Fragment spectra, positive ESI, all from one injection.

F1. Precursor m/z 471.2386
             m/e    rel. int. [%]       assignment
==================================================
         107.085              7.4         C8H11+
         109.100              6.1         C8H13+
         119.084              5.1         C9H11+
         121.101              6.3         C9H13+
         133.100              5.3        C10H13+
         135.117              6.9        C10H15+
         145.101             15.3        C11H13+
         147.116             14.1        C11H15+
         149.133             11.8        C11H17+
         157.100              5.3        C12H13+
         159.116              8.4        C12H15+
         161.131              8.3        C12H17+
         185.132              5.4        C14H17+
         187.147              5.7        C14H19+
         199.148             11.3        C15H19+
         201.162             16.9        C15H21+
         213.163             11.1        C16H21+
         215.178             21.4        C16H23+
         227.142              7.7       C16H19O+
         227.178              8.3        C17H23+
         245.152             15.7      C16H21O2+
         309.257            100.0        C23H33+
         310.261             25.0
         319.242             13.7       C21H35S+
         337.252             41.3
         338.254             12.4
         355.263             85.1     C21H39O2S+
         356.266             22.3
Ion C24H39O7S+, likely [M+H]+ of C24H38O7S; structure open. Likely class: Steroids and steroid derivatives. Retention time: 5.3 min.
Chance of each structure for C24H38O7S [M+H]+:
CC(CCC(=O)O)C1CCC2C3CCC4CC(OS(=O)(=O)O)CCC4(C)C3CC(=O)C12C (in silico) (0.13)
something else (0.87)

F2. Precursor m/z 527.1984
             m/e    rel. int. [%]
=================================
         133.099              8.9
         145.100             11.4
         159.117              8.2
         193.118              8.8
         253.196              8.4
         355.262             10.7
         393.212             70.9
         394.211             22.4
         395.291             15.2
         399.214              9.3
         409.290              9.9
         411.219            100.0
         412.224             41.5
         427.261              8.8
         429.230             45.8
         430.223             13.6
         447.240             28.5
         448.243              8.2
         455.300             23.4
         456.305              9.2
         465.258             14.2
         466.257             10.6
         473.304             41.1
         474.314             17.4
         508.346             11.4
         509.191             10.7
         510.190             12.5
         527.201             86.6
Ranked ion formulas (unconfirmed): C31H31N2O4S+ (55% of fragment height). Neutral losses: SO3 to 447.240. Fragments with one fitting formula: 159.117 C12H15+. Retention time: 5.2 min.

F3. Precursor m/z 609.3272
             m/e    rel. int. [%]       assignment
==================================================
         124.076              5.8       C7H10NO+
         164.070              4.8      C9H10NO2+
         180.101            100.0     C10H14NO2+
         181.104             10.6
         182.080              8.6      C9H12NO3+
         287.135              5.0
         301.155             23.1    C17H21N2O3+
         302.158              2.9
         303.170             32.4    C17H23N2O3+
         304.172              5.5
         317.152              4.7      C22H21O2+
         361.177              2.2
         484.244             11.5
         485.248              5.0
Ion C33H45N4O7+, likely [M+H]+ of C33H44N4O7; structure open. Likely class: Tetrapyrroles and derivatives. Retention time: 4.9 min.
Chance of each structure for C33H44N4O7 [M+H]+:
CCC1=C(C)C(Cc2[nH]c(Cc3[nH]c(CC4NC(=O)C(C)=C4CCO)c(C)c3CCC(=O)O)c(CCC(=O)O)c2C)NC1=O (0.30)
CC=C1C(=O)NC(Cc2[nH]c(Cc3[nH]c(=CC4NC(=O)C(C)C4CC)c(=CO)c3CCC(=O)O)c(CCC(=O)O)c2C)C1C (0.04)
CCC1C(=O)NC(Cc2[nH]c(Cc3[nH]c(C=C4NC(=O)C(C)C4CC)c(C)c3CCC(=O)O)c(CCC(=O)O)c2C)C1=CO (0.04)
something else (0.62)

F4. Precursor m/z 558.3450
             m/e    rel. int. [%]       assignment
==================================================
          95.085              4.8         C7H11+
         107.084              6.4         C8H11+
         126.022             18.8      C2H8NO3S+
         135.118              5.3
         145.101             18.9        C11H13+
         147.115              7.2        C11H15+
         159.116             13.7        C12H15+
         165.093              4.9      C7H17O2S+
         173.132              7.3        C13H17+
         187.148              4.7        C14H19+
         191.142              5.1       C13H19O+
         199.149              9.9
         201.163              6.0        C15H21+
         213.164             10.5        C16H21+
         215.175              5.8
         227.176             14.8
         241.194             13.5        C18H25+
         250.107             12.7     C13H16NO4+
         251.182              5.9       C16H27S+
         253.189             11.7
         255.208             12.1        C19H27+
         281.224              5.4        C21H29+
         379.299             35.7
         380.303              9.9
         504.313            100.0 C29H46NO4S+ loss of 3 H2O
         505.313             23.1
         506.311              9.9 C25H48NO7S+ loss of C4H4
         522.316              4.7
[M+H]+ of C29H51NO7S; a weak lead is CC(CCCC(C)C1CCC2C3C(O)CC4CC(O)CCC4(C)C3CC(O)C12C)C(=O)NCCS(=O)(=O)O or something close to it. Likely class: Steroids and steroid derivatives. Retention time: 5.5 min.
Chance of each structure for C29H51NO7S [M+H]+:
CC(CCCC(C)C1CCC2C3C(O)CC4CC(O)CCC4(C)C3CC(O)C12C)C(=O)NCCS(=O)(=O)O (0.27)
CC(CCCC(C)C1C(O)CC2C3C(O)CC4CC(O)CCC4(C)C3CCC21C)C(=O)NCCS(=O)(=O)O (in silico) (0.06)
CC(CCCC(C)C1CCC2C3C(O)CC4CC(O)CC(O)C4(C)C3CCC12C)C(=O)NCCS(=O)(=O)O (0.05)
something else (0.62)

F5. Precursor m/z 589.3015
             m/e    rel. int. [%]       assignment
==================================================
         297.122              3.3
         299.141              7.7       C22H19O+
         332.172              2.4
         333.179              6.1    C18H25N2O4+
         343.164              8.9    C19H23N2O4+
         346.193             13.1     C24H26O2+•
         347.191              4.9    C14H27N4O6+
         348.207             23.4     C22H26N3O+
         349.210              4.0
         392.197             13.8
         393.200              4.8
         405.205              5.5      C26H29O4+
         406.214             18.9
         421.234             23.6
         422.236              5.2
         447.214             12.3      C28H31O5+
         448.212              2.2
         450.205              2.4
         463.221              2.2
         464.217            100.0
         465.223             74.0      C28H33O6+
         466.228             28.4
         467.239              5.1
         589.299             26.6 C33H41N4O6+ precursor
Ion C33H41N4O6+, likely [M+H]+ of C33H40N4O6; structure open. Likely class: Tetrapyrroles and derivatives. Retention time: 5.0 min.
Chance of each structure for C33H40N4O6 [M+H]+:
CC=C1C(=CC2=NC(=Cc3[nH]c(CC4NC(=O)C(CC)=C4C)c(C)c3CCC(=O)O)C(CCC(=O)O)=C2C)NC(=O)C1C (in silico) (0.13)
something else (0.87)

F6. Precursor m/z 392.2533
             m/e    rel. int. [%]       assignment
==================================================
          81.067              5.6
          84.081              8.2        C5H10N+
          86.096             35.0        C5H12N+
          87.099              8.1
          93.068              7.0
         103.054              5.4          C8H7+
         110.067              5.1
         120.080            100.0        C8H10N+
         121.080              8.2
         124.075              9.4       C7H10NO+
         132.073              7.7
         134.105              5.7
         166.086              8.7      C9H12NO2+
         169.134              5.8      C9H17N2O+
         193.093              5.5
         199.179             21.0     C11H23N2O+
         227.173              5.7    C12H23N2O2+
         233.170              9.1
         279.174              6.9       C20H23O+
         326.143              5.2
         328.158              5.1
[M+H]+ of C21H33N3O4; a weak lead is Leu-Ile-Phe, CCC(C)C(NC(=O)C(N)CC(C)C)C(=O)NC(Cc1ccccc1)C(=O)O or something close to it. Retention time: 4.2 min.
Chance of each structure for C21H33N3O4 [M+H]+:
Leu-Leu-Phe, CC(C)CC(N)C(=O)NC(CC(C)C)C(=O)NC(Cc1ccccc1)C(=O)O (0.23)
Ile-Leu-Phe, CCC(C)C(N)C(=O)NC(CC(C)C)C(=O)NC(Cc1ccccc1)C(=O)O (0.04)
Leu-Ile-Phe, CCC(C)C(NC(=O)C(N)CC(C)C)C(=O)NC(Cc1ccccc1)C(=O)O (0.03)
something else (0.70)

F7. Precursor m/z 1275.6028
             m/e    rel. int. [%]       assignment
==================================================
         109.028             31.7        C6H5O2+
         127.038              6.6        C6H7O3+
         139.038              5.0        C7H7O3+
         141.018              4.6        C6H5O4+
         145.048              2.1
         159.028              2.7
         163.060              6.2       C6H11O5+
         169.049            100.0        C8H9O4+
         170.051              8.7
         211.059             10.3      C10H11O5+
         271.080             15.9      C12H15O7+
         272.082              2.0
         331.102             60.6      C14H19O9+
         332.105              8.3
         421.345             12.2       C30H45O+
         422.348              4.9
         439.356             16.5      C30H47O2+
         440.360              7.4
         457.367             11.9      C30H49O3+
         458.371              3.2
         615.387              2.2
[M+H]+ of C61H94O28; probably Soyasaponin Af, CC(=O)OCC1OC(OC2C(O)COC(OC3C(O)C(C)(C)CC4C5=CCC6C7(C)CCC(OC8OC(C(=O)O)C(O)C(O)C8OC8OC(CO)C(O)C(O)C8O)C(C)(CO)C7CCC6(C)C5(C)CCC43C)C2O)C(OC(C)=O)C(OC(C)=O)C1OC(C)=O or a near isomer. Likely class: Organooxygen compounds. Retention time: 5.4 min.
Chance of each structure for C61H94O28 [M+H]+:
Soyasaponin Af, CC(=O)OCC1OC(OC2C(O)COC(OC3C(O)C(C)(C)CC4C5=CCC6C7(C)CCC(OC8OC(C(=O)O)C(O)C(O)C8OC8OC(CO)C(O)C(O)C8O)C(C)(CO)C7CCC6(C)C5(C)CCC43C)C2O)C(OC(C)=O)C(OC(C)=O)C1OC(C)=O (0.78)
something else (0.22)

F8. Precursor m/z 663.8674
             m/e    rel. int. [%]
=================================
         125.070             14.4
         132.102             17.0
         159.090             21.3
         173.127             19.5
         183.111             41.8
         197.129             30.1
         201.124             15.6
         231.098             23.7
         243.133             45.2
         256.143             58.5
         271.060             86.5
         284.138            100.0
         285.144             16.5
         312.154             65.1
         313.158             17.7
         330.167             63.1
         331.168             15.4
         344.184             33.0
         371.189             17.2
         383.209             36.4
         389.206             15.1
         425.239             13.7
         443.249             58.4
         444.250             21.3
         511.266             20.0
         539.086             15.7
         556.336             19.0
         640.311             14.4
Fragments with one fitting formula: 159.090 C10H11N2+, 132.102 C6H14NO2+. Often a marker: 159.090 (tryptophan immonium); isomers are possible. Retention time: 4.8 min.

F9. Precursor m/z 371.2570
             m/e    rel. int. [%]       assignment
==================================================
          95.085             20.8         C7H11+
         101.058             18.0        C5H9O2+
         105.070             23.0          C8H9+
         107.085             43.3         C8H11+
         109.100             27.5         C8H13+
         119.084             62.0         C9H11+
         121.099             19.2
         133.099             55.3        C10H13+
         145.101             24.9        C11H13+
         147.116             54.5        C11H15+
         157.100             27.5        C12H13+
         159.116             63.9        C12H15+
         161.132             23.1        C12H17+
         171.117             17.2        C13H15+
         173.130             19.4
         175.147             18.8        C13H19+
         185.130             26.2
         199.146             21.9
         201.161             23.4
         211.145             44.8
         213.163             52.8        C16H21+
         225.164             19.6        C17H21+
         227.181             18.5
         229.156             19.8       C16H21O+
         247.167             63.3      C16H23O2+
         259.171             26.6
         261.182             60.5      C17H25O2+
         355.261            100.0
Composition C24H35O3+; not identified further. Likely class: Steroids and steroid derivatives. Retention time: 5.1 min.

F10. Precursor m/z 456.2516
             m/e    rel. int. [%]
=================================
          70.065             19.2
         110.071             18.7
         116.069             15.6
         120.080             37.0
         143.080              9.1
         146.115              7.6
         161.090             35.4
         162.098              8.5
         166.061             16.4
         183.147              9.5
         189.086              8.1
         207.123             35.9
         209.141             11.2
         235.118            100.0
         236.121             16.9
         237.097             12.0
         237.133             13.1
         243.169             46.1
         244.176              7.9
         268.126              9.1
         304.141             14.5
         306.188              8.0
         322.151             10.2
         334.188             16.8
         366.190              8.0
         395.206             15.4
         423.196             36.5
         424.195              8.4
Fragments with one fitting formula: 161.090 C6H13N2O3+, 120.080 C8H10N+, 116.069 C5H10NO2+, 70.065 C4H8N+. Often a marker: 120.080 (phenylalanine immonium), 70.065 (proline immonium); isomers are possible. Retention time: 4.3 min.

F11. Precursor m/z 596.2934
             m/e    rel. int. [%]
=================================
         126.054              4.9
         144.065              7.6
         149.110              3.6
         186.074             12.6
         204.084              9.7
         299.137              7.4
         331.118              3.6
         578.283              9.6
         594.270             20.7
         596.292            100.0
Neutral losses: H2O to 578.283. Fragments with one fitting formula: 144.065 C6H10NO3+. Retention time: 5.5 min.

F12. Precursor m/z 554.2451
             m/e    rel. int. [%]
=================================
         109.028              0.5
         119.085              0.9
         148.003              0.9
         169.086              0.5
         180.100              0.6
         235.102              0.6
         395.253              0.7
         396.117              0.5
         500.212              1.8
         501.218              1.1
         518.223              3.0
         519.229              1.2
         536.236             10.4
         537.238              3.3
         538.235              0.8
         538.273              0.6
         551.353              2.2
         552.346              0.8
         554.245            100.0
Neutral losses: 2 H2O to 518.223, 3 H2O to 500.212. Fragments with one fitting formula: 119.085 C9H11+. Retention time: 4.9 min.

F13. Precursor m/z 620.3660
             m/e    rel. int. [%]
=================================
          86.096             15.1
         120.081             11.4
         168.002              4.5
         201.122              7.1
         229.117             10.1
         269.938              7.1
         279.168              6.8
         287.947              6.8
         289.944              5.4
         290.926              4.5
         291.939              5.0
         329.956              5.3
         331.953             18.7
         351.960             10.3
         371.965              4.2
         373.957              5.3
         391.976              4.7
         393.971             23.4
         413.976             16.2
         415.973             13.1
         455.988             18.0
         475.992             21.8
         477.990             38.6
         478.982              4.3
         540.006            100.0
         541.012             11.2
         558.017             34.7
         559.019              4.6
Composition C31H50N5O8+; not identified further. A better scan would help confirm this. Some main peaks are unassigned, so the spectrum may be mixed. Retention time: 4.6 min.

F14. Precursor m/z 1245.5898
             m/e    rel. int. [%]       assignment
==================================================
         109.028             29.8        C6H5O2+
         110.031              2.2
         127.039              7.5        C6H7O3+
         139.038              4.5        C7H7O3+
         141.018              5.5        C6H5O4+
         159.027              2.2
         169.049            100.0        C8H9O4+
         170.054              7.8
         211.059              6.8      C10H11O5+
         271.082             12.6      C12H15O7+
         272.083              2.7
         331.102             41.4      C14H19O9+
         332.107              5.4
         421.346             10.9       C30H45O+
         422.353              2.4
         439.355             16.2      C30H47O2+
         440.364              6.8
         457.365             13.0      C30H49O3+
         458.371              3.7
         615.390              2.7
[M+H]+ of C60H92O27; a weak lead is Soyasaponin Ah, CC(=O)OCC1OC(OC2C(O)COC(OC3C(O)C(C)(C)CC4C5=CCC6C7(C)CCC(OC8OC(C(=O)O)C(O)C(O)C8OC8OCC(O)C(O)C8O)C(C)(CO)C7CCC6(C)C5(C)CCC43C)C2O)C(OC(C)=O)C(OC(C)=O)C1OC(C)=O or something close to it. Likely class: Prenol lipids. Retention time: 5.5 min.
Chance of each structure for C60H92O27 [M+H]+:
Soyasaponin Ah, CC(=O)OCC1OC(OC2C(O)COC(OC3C(O)C(C)(C)CC4C5=CCC6C7(C)CCC(OC8OC(C(=O)O)C(O)C(O)C8OC8OCC(O)C(O)C8O)C(C)(CO)C7CCC6(C)C5(C)CCC43C)C2O)C(OC(C)=O)C(OC(C)=O)C1OC(C)=O (0.69)
something else (0.31)

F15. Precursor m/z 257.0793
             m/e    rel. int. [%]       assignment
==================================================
          91.054              3.6
          95.049              9.9         C6H7O+
         107.048             12.7         C7H7O+
         119.048              2.6
         121.028              3.0
         123.043             14.8        C7H7O2+
         128.062              2.4
         129.068              2.4
         135.043              6.2        C8H7O2+
         137.022             23.5        C7H5O3+
         145.027              2.8
         152.061              2.9
         153.068              7.8         C12H9+
         157.064              4.4        C11H9O+
         163.039              8.9 C9H7O3+ loss of C6H6O
         171.080              4.3 C12H11O+ loss of C3H2O3
         181.064             13.8 C13H9O+ loss of C2H4O3
         182.069              2.7
         185.058              2.0
         199.074             37.6 C13H11O2+ loss of C2H2O2
         200.078              5.7
         209.061              2.1
         227.069             18.3 C14H11O3+ loss of CH2O
         228.072              3.1
         237.053              7.0
         255.064            100.0
[M+H]+ of C15H12O4, probably Dihydrodaidzein, O=C1c2ccc(O)cc2OCC1c1ccc(O)cc1. Likely class: Isoflavonoids. Retention time: 4.4 min.
Chance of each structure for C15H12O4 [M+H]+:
Dihydrodaidzein, O=C1c2ccc(O)cc2OCC1c1ccc(O)cc1 (0.78)
isoliquiritigenin, O=C(C=Cc1ccc(O)cc1)c1ccc(O)cc1O (0.04)
5-hydroxy-3-(4-hydroxyphenyl)-2,3-dihydrochromen-4-one, O=C1c2c(O)cccc2OCC1c1ccc(O)cc1 (0.03)
something else (0.15)

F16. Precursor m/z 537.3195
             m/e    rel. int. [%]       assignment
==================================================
          85.027             27.5        C4H5O2+
         126.022             29.7      C2H8NO3S+
         128.017              4.2        CH6NO6+
         133.100              5.0        C10H13+
         144.103              9.8
         148.004              4.7
         162.109              7.1
         205.194             10.0        C15H25+
         215.177              5.1
         223.206              4.6       C15H27O+
         241.127              6.8       C9H21O7+
         267.175              4.7
         268.229              5.9
         269.207              8.7
         287.221             15.8      C16H31O4+
         325.238              7.1      C19H33O4+
         353.235              5.6     C17H37O5S+
         358.205             17.6    C18H32NO4S+
         363.269              6.3      C23H39OS+
         376.217              4.6
         411.321             14.6    C23H43N2O4+
         412.307            100.0     C23H42NO5+
         413.313              7.9
         447.238              9.2 C22H39O7S+ loss of C3H10N2O
         465.260             11.0 C21H41N2O7S+ loss of C4H8O
         466.261              7.3 C25H40NO5S+ loss of H9NO3
         519.373              4.1
         537.318             89.2 C25H49N2O8S+ precursor
Ion C25H49N2O8S+, likely [M+H]+ of C25H48N2O8S; structure open. Likely class: Fatty Acyls. A better scan would help confirm this. Retention time: 5.0 min.
Chance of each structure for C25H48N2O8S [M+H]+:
C[N+](C)(C)CC(CC(=O)[O-])OC(=O)CCCCCCCCCCCCCCC(=O)NCCS(=O)(=O)O (in silico) (0.18)
something else (0.82)

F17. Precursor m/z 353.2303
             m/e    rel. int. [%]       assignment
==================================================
          93.069             39.6          C7H9+
         105.071             42.0          C8H9+
         107.085             60.1         C8H11+
         117.071             29.7
         119.084             75.8         C9H11+
         131.085             36.6        C10H11+
         133.100             63.8        C10H13+
         143.085             41.9        C11H11+
         145.101             92.7        C11H13+
         147.115            100.0        C11H15+
         157.101             28.1        C12H13+
         159.115             97.5        C12H15+
         161.131             30.4
         169.101             32.4        C13H13+
         171.116             35.8        C13H15+
         173.133             34.7
         175.149             55.0        C13H19+
         183.117             32.1        C14H15+
         185.132             70.5        C14H17+
         199.146             76.7        C15H19+
         211.147             35.5        C16H19+
         213.165             67.3
         225.163             54.9        C17H21+
         227.178             47.5
         247.168             59.9
         254.203             28.9
         259.168             28.1
         261.184             62.0 C17H25O2+ loss of CH9NaO3
Ion formula probably C18H34NaO5+. A better scan would help confirm this. Retention time: 5.2 min.

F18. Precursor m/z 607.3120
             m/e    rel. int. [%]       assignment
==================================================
         140.065              4.7
         148.004              8.2
         180.101            100.0     C10H14NO2+
         181.104             15.9
         182.081              5.7      C9H12NO3+
         273.119              5.0    C10H17N4O5+
         287.136             11.4    C16H19N2O3+
         293.217              4.6    C12H29N4O4+
         301.152             42.0    C17H21N2O3+
         302.150              7.2
         303.171             18.1
         317.146             19.4
         347.172              5.9
         427.218              5.1
         481.216              5.9      C28H33O7+
         484.241              7.4    C26H34N3O6+
         524.261              5.0 C30H38NO7+ loss of C3H5N3
         554.242             27.5
         555.250              5.0
         573.257              5.5
Ion C33H43N4O7+, likely [M+H]+ of C33H42N4O7; structure open. Likely class: Tetrapyrroles and derivatives. Retention time: 4.9 min.

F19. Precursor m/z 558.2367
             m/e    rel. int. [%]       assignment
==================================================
          86.096             12.0        C5H12N+
         104.052             14.9       C4H10NS+
         120.080            100.0        C8H10N+
         121.083             12.5
         129.067              4.8
         132.081              6.5        C9H10N+
         157.134              5.7      C8H17N2O+
         159.078              5.1
         166.085              7.9      C9H12NO2+
         170.091              6.4     C7H12N3O2+
         175.087             15.4     C10H11N2O+
         185.128              5.5     C9H17N2O2+
         187.105              8.7
         215.138              7.5    C10H19N2O3+
         217.096             40.0    C12H13N2O2+
         218.097             20.9       C16H12N+
         228.066              5.4     C13H10NO3+
         234.123             15.6    C12H16N3O2+
         243.142              6.3    C10H19N4O3+
         245.092             34.1    C13H13N2O3+
         246.092              6.4
         262.118             65.2    C13H16N3O3+
         263.122             10.8
         287.136              6.2
         297.128             20.3
         300.132             22.2
         301.135              5.1
         314.173              4.8
[M+H]+ of C27H35N5O6S; probably CSCCC(NC(=O)C(CC(N)=O)NC(=O)C(N)Cc1ccccc1)C(=O)NC(Cc1ccccc1)C(=O)O or a near isomer. Likely class: Polypeptides. Retention time: 4.2 min.
Chance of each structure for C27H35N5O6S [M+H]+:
CSCCC(NC(=O)C(CC(N)=O)NC(=O)C(N)Cc1ccccc1)C(=O)NC(Cc1ccccc1)C(=O)O (0.73)
something else (0.27)

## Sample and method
Source: Acinonyx jubatus
Mass spectrometer: maXis
Sample: treatment: original diet (Special Beef); health: unhealthy; method: C18 positive ESI maXis; material: feces
Dataset: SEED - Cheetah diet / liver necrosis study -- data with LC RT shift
